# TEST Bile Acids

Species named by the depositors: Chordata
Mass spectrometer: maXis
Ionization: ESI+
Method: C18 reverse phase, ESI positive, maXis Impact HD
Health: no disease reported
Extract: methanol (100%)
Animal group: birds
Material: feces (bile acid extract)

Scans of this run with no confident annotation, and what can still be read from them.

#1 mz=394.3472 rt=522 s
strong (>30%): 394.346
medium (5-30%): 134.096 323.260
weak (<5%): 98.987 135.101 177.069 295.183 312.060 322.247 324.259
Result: [M+H]+ of C28H43N; best candidate, uncertain: DODPA, CC(C)(C)CC(C)(C)c1ccc(Nc2ccc(C(C)(C)CC(C)(C)C)cc2)cc1. Class: Benzene and substituted derivatives. (p = 0.70).
Candidates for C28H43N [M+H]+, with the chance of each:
- DODPA, CC(C)(C)CC(C)(C)c1ccc(Nc2ccc(C(C)(C)CC(C)(C)C)cc2)cc1 0.70
- CCCCCC(C)(C)c1ccc(Nc2ccc(C(C)(C)CCCCC)cc2)cc1 0.12
- CCC(C)(C)C(C)(C)c1ccc(Nc2ccc(C(C)(C)C(C)(C)CC)cc2)cc1 0.04
- something else 0.14
Annotated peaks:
- 134.096 C9H12N+
- 323.260 C23H33N+•
- 394.346 C28H44N+ precursor

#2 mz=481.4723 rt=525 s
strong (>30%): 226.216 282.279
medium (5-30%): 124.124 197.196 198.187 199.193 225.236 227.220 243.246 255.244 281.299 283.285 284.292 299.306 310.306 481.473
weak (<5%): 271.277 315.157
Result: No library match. Ranked ion formulas (unconfirmed): C30H61N2O2+ (45% of fragment height).

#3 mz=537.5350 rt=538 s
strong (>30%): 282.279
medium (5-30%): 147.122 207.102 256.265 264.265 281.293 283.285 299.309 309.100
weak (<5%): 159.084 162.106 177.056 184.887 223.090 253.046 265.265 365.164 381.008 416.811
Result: Likely formula C34H68N2O2 ([M+H]+, ion C34H69N2O2+). This scan alone may not settle the call. (p = 0.92).
Candidates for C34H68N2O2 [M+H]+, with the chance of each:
- N-[2-(hexadecanoylamino)ethyl]hexadecanamide, CCCCCCCCCCCCCCCC(=O)NCCNC(=O)CCCCCCCCCCCCCCC 0.41
- 2-hexyl-N-[2-(2-hexyldecanoylamino)ethyl]decanamide, CCCCCCCCC(CCCCCC)C(=O)NCCNC(=O)C(CCCCCC)CCCCCCCC 0.04
- something else 0.55
Annotated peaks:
- 282.279 C18H36NO+

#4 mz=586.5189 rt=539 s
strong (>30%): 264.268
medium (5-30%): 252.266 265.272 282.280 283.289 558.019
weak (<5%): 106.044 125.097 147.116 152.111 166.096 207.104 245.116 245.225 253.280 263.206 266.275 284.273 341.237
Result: Likely formula C38H67NO3 ([M+H]+, ion C38H68NO3+). This scan alone may not settle the call. (p = 0.93).
Annotated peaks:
- 264.268 C18H34N+
- 282.280 C18H36NO+

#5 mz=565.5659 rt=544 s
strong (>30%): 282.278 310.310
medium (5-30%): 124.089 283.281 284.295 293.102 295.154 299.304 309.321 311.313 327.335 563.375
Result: Ion formula probably C36H73N2O2+. The call may need more than this one scan. (p = 0.79).
Candidates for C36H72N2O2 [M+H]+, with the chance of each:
- N-[2-(hexadecanoylamino)ethyl]octadecanamide, CCCCCCCCCCCCCCCCCC(=O)NCCNC(=O)CCCCCCCCCCCCCCC 0.38
- something else 0.62
Annotated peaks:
- 282.278 C18H36NO+
- 284.295 C18H38NO+
- 299.304 C18H39N2O+
- 310.310 C20H40NO+

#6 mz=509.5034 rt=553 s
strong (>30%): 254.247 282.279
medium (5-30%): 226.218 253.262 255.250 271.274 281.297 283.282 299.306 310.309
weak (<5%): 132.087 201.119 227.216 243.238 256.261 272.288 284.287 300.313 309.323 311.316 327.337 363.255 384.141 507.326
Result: Tentatively N-[2-(tetradecanoylamino)ethyl]hexadecanamide, CCCCCCCCCCCCCCCC(=O)NCCNC(=O)CCCCCCCCCCCCC or a related isomer (C32H64N2O2, [M+H]+). (p = 0.50).
Candidates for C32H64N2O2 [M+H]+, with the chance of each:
- N-[2-(tetradecanoylamino)ethyl]hexadecanamide, CCCCCCCCCCCCCCCC(=O)NCCNC(=O)CCCCCCCCCCCCC 0.50
- something else 0.50
Annotated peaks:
- 254.247 C16H32NO+
- 271.274 C16H35N2O+
- 282.279 C18H36NO+
- 299.306 C18H39N2O+
- 310.309 C20H40NO+

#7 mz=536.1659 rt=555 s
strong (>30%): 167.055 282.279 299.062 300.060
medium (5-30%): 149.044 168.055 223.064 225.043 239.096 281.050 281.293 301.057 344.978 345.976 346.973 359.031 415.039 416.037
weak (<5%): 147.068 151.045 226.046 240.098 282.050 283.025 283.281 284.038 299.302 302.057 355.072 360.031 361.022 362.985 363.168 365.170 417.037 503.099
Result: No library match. No formula scored well. By mass alone: 168.055 C10H6N3+, 149.044 C5H9O5+.

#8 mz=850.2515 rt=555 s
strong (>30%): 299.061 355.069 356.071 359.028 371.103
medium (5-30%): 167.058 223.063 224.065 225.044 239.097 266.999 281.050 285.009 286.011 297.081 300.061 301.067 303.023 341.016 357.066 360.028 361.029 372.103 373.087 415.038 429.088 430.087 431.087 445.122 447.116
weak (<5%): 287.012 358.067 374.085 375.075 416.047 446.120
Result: Reads as siloxane background ion. (p = 0.95)

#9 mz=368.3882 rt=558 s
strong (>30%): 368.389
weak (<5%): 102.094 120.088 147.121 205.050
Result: Ion formula probably C24H50NO+. This scan alone may not settle the call.

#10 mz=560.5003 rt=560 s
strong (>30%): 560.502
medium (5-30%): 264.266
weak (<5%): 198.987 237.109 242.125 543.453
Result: Ion formula probably C34H67NNaO3+.

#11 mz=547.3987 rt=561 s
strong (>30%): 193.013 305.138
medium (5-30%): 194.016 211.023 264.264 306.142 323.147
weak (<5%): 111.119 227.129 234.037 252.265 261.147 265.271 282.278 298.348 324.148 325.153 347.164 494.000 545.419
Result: Likely formula C33H54O6 ([M+H]+, ion C33H55O6+). Class: Benzene and substituted derivatives. (p = 0.95).
Candidates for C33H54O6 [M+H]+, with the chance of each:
- Tris(2-ethylhexyl)trimellitate, CCCCC(CC)COC(=O)c1ccc(C(=O)OCC(CC)CCCC)c(C(=O)OCC(CC)CCCC)c1 0.27
- trioctyl benzene-1,2,4-tricarboxylate, CCCCCCCCOC(=O)c1ccc(C(=O)OCCCCCCCC)c(C(=O)OCCCCCCCC)c1 0.19
- tris(6-methylheptyl) benzene-1,2,4-tricarboxylate, CC(C)CCCCCOC(=O)c1ccc(C(=O)OCCCCCC(C)C)c(C(=O)OCCCCCC(C)C)c1 0.05
- trioctan-2-yl benzene-1,2,4-tricarboxylate, CCCCCCC(C)OC(=O)c1ccc(C(=O)OC(C)CCCCCC)c(C(=O)OC(C)CCCCCC)c1 0.04
- something else 0.45
Annotated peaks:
- 193.013 C9H5O5+
- 211.023 C9H7O6+
- 305.138 C17H21O5+

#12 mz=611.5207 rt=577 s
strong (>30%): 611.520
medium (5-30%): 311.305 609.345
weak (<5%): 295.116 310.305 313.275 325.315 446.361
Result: Reads as siloxane background ion. This scan alone may not settle the call. (p = 0.91)

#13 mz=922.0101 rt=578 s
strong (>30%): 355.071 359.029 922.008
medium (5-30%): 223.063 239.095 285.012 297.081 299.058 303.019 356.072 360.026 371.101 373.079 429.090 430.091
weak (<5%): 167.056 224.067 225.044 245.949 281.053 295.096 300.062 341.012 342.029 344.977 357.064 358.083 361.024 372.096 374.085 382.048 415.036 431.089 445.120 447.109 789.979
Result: Reads as siloxane background ion. (p = 0.95)

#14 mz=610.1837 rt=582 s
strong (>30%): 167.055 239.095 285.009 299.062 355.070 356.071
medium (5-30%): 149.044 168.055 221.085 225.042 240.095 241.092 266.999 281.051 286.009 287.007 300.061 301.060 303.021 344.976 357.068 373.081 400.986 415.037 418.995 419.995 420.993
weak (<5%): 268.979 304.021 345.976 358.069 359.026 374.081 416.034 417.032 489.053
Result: Reads as siloxane background ion. This scan alone may not settle the call. (p = 0.93)

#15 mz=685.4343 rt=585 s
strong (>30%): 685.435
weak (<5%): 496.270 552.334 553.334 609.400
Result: Likely Tris(2,4-di-tert-butylphenyl)phosphate, CC(C)(C)c1ccc(OP(=O)(Oc2ccc(C(C)(C)C)cc2C(C)(C)C)Oc2ccc(C(C)(C)C)cc2C(C)(C)C)c(C(C)(C)C)c1 (C42H63O4P, [M+Na]+). Another ion of the same compound would help confirm this. (p = 0.75).
Annotated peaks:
- 496.270 C28H42NaO4P+•
- 685.435 C42H63NaO4P+ precursor
